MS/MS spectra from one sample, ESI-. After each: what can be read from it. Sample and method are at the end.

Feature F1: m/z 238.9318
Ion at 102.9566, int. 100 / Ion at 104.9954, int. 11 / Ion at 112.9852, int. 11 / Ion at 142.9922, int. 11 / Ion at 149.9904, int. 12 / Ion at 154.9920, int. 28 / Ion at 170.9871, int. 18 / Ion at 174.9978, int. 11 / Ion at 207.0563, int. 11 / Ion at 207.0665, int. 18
Probably not a sample metabolite as such: salt cluster ion, C3H3O6ClNa3-. A better scan would help confirm this. Eluted at 8.7 min. CE 35.

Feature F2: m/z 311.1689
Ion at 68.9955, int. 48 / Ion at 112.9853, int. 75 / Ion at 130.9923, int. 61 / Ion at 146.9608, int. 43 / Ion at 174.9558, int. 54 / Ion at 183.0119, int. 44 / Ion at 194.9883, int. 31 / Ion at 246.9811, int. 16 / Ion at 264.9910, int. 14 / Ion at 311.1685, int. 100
Composition C17H27O3S-; not identified further. A better scan would help confirm this. Some main peaks are unassigned, so the spectrum may be mixed. The spectrum may be mixed. Eluted at 8.8 min. CE 35.

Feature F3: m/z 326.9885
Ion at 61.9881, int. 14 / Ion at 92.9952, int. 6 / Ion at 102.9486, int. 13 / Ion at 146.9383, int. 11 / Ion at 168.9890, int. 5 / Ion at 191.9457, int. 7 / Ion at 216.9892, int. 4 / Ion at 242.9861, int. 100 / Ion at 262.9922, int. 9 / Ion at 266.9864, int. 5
Likely inorganic or metal-containing ion. Eluted at 8.9 min. CE 35.

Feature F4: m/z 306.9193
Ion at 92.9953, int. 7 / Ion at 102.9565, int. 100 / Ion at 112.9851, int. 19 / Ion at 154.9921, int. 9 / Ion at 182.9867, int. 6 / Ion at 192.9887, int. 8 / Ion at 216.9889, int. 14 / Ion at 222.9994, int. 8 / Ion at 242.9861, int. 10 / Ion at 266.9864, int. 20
Probably not a sample metabolite as such: salt cluster ion, C4O4ClF6Na2-. A better scan would help confirm this. The spectrum may be mixed. Eluted at 8.8 min. CE 35.

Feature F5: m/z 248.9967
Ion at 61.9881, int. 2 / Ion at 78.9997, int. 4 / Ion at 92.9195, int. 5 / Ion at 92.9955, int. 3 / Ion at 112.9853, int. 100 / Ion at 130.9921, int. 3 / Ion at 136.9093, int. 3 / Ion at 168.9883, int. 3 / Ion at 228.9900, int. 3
Likely inorganic or metal-containing ion. The spectrum may be mixed. Eluted at 8.8 min. CE 35.

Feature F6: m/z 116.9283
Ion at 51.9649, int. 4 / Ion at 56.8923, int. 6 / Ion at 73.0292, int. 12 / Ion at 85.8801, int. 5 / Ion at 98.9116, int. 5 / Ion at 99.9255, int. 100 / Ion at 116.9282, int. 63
Likely inorganic or metal-containing ion. Eluted at 8.7 min. CE 35.

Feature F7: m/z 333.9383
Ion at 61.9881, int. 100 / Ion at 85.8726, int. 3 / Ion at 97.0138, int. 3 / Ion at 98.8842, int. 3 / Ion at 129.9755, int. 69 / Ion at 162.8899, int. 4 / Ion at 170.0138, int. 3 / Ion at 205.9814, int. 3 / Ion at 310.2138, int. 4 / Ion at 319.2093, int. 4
Probably not a sample metabolite as such: salt cluster ion, C4NO7F6Na2-. Eluted at 8.9 min. CE 35.

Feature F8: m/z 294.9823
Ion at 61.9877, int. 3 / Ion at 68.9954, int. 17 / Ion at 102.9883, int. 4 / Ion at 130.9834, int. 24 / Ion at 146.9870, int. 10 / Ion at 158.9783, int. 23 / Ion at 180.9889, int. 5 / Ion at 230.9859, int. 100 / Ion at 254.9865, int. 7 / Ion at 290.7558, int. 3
Likely inorganic or metal-containing ion. Eluted at 8.6 min. CE 35.

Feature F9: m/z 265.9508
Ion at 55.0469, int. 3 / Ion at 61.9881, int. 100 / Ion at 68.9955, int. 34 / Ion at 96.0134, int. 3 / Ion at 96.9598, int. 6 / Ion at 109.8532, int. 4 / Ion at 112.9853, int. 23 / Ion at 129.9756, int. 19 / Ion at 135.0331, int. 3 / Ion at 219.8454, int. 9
Probably not a sample metabolite as such: salt cluster ion, C3H3NO9Na3-. Eluted at 8.7 min. CE 35.

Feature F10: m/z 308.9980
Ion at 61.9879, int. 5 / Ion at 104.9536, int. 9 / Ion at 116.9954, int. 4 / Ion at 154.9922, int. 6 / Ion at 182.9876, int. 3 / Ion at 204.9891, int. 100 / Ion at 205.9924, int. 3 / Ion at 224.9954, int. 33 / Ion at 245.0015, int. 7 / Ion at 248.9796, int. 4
Best ion formula, uncertain: C7H5F7NaO4-. Another ion of the same compound would help confirm this. Eluted at 8.6 min. CE 35.
Fragment ions: 248.9796 C7F7O2- loss of H5NaO2 | 245.0015 C6H4F6NaO2- loss of CHFO2 | 224.9954 C6H3F5NaO2- loss of CH2F2O2

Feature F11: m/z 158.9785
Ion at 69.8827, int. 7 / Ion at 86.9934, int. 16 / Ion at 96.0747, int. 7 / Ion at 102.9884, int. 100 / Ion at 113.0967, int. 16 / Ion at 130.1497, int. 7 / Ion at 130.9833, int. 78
Probably not a sample metabolite as such: magnesium adduct ion, MgC3H3O6-. A better scan would help confirm this. Eluted at 8.9 min. CE 35.

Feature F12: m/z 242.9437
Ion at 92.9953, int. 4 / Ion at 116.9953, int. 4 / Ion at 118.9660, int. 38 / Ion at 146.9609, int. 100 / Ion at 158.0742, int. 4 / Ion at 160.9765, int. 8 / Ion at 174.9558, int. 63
Likely inorganic or metal-containing ion. A better scan would help confirm this. Eluted at 8.6 min. CE 35.

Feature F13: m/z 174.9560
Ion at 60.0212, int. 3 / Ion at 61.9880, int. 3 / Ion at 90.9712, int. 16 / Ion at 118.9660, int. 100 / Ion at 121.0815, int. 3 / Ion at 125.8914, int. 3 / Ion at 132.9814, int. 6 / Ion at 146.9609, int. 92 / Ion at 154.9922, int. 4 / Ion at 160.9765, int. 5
Probably not a sample metabolite as such: calcium adduct ion, CaC3H3O6-. Eluted at 8.6 min. CE 35.

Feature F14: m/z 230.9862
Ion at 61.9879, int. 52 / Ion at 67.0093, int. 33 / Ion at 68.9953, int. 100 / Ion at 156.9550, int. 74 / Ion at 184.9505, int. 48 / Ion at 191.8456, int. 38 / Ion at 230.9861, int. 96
Likely inorganic or metal-containing ion. A better scan would help confirm this. Eluted at 8.6 min. CE 35.

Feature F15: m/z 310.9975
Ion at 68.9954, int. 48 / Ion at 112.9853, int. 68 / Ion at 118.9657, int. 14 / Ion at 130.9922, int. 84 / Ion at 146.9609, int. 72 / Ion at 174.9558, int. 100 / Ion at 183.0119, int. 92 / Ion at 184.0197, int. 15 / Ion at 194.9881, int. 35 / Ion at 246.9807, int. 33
Precursor loses CH2O2 + H2O to 246.9807. No confident formula. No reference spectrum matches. The spectrum may be mixed. Eluted at 8.9 min. CE 35.

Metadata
Species: Vibrio cholerae
Instrument: Thermo Fusion Orbitrap
Study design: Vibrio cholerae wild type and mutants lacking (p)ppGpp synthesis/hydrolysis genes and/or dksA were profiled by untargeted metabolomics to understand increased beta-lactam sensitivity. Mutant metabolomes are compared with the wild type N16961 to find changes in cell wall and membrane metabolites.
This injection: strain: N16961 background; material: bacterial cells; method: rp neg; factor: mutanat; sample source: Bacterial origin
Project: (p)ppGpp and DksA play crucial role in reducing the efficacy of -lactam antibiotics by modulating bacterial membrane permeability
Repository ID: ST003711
